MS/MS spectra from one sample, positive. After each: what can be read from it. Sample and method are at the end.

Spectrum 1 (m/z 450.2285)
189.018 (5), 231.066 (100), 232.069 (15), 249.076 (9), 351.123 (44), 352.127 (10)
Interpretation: Best ion formula, uncertain: C27H32NO5+. Estimated probability 0.70. Retention 5.6 min.
Peak assignments: 231.066 C13H11O4+; 249.076 C13H13O5+; 351.123 C21H19O5+

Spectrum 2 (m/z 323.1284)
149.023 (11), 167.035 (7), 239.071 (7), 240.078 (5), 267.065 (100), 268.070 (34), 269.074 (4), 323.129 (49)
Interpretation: Composition C20H19O4+; not identified further. Retention 5.8 min.

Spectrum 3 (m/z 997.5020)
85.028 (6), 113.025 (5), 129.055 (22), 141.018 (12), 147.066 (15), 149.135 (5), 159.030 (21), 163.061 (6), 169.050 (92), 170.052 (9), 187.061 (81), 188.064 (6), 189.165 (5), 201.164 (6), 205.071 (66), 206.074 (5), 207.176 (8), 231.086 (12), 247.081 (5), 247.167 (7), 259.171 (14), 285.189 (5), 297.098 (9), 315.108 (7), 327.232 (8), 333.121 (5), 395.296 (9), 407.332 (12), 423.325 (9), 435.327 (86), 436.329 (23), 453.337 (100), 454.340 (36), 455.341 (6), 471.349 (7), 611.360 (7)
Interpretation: C50H77O20+; most likely C50H76O20 as [M+H]+. No structure assigned. Estimated probability 0.84. Retention 5.8 min.
Structure candidates for C50H76O20 [M+H]+, most likely first: 7% CCOC(=O)C1OC(OC2C(OC3CCC4(C)C(CCC5(C)C4CC=C4C6CC7(C)CC(OC7=O)C6(C)CCC45C)C3(C)CO)OC(C(=O)O)C(O)C2O)C(OC2OC(C)C(O)C(O)C2O)C(O)C1O (in silico); 4% CCOC(=O)C1OC(OC2CCC3(C)C(CCC4(C)C3CC=C3C5CC6(C)CC(OC6=O)C5(C)CCC34C)C2(C)CO)C(OC2OC(C(=O)O)C(O)C(O)C2OC2OC(C)C(O)C(O)C2O)C(O)C1O (in silico); 89% none of these
Peak assignments: 85.028 C4H5O2+; 129.055 C6H9O3+; 141.018 C6H5O4+; 147.066 C6H11O4+; 163.061 C6H11O5+; 169.050 C8H9O4+; 187.061 C8H11O5+; 189.165 C14H21+; 201.164 C15H21+; 205.071 C8H13O6+; 207.176 C14H23O+; 231.086 C10H15O6+; 247.081 C10H15O7+; 259.171 C17H23O2+; 297.098 C14H17O7+; 315.108 C14H19O8+; 327.232 C22H31O2+; 395.296 C27H39O2+; 407.332 C29H43O+; 435.327 C30H43O2+; 453.337 C30H45O3+; 471.349 C30H47O4+; 611.360 C36H51O8+

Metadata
Source given for the study: food metagenome
Mass spectrometer: maXis
Preparation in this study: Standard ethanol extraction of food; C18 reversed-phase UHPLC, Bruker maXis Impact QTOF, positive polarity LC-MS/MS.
Material: Tamarind_candy
Extract: ethanol
Method: C18 UHPLC, positive mode, maXis Impact
Data set: GFOP - Food - plate26 fruit/veg mixed
Keywords: GFOP, food, fruit, mixed foods
Accession: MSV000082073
